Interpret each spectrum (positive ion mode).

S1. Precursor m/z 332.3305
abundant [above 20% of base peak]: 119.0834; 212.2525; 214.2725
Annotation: The ion is C23H42N+. A better scan would help confirm this. Some main peaks are unassigned, so the spectrum may be mixed. Retention time: 442 s.

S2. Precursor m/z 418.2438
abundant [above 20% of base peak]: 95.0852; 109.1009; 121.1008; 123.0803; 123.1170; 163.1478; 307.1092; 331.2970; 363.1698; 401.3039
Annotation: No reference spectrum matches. No confident formula. Low-mass fragments fit 163.1478 C12H19+, 123.1170 C9H15+, 123.0803 C8H11O+, 121.1008 C9H13+, 109.1009 C8H13+, 95.0852 C7H11+. Retention time: 443 s.

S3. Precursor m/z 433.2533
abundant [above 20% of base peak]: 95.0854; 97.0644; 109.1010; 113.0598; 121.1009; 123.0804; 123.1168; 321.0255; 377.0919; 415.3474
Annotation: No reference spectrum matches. No confident formula. Low-mass fragments fit 123.1168 C9H15+, 123.0804 C8H11O+, 121.1009 C9H13+, 113.0598 C6H9O2+, 109.1010 C8H13+, 97.0644 C6H9O+, 95.0854 C7H11+. Retention time: 443 s.

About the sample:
Source: Homo sapiens
Acquired on: LTQ Orbitrap Velos
Treatment: Ebola virus infection
Material: hepatocarcinoma cell line cells
Time: 48 h
Method: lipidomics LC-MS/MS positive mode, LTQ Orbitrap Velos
Extract: chloroform/methanol lipid phase (MPLEx)
Title: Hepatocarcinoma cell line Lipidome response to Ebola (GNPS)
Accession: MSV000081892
